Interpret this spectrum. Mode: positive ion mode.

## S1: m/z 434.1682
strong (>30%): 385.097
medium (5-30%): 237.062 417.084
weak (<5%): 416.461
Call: Ion formula probably C22H26F2N3O2S+. A better scan would help confirm this. Some main peaks are unassigned, so the spectrum may be mixed. tR 604 s.

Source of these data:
Acquired on: LTQ Velos ETD
Sample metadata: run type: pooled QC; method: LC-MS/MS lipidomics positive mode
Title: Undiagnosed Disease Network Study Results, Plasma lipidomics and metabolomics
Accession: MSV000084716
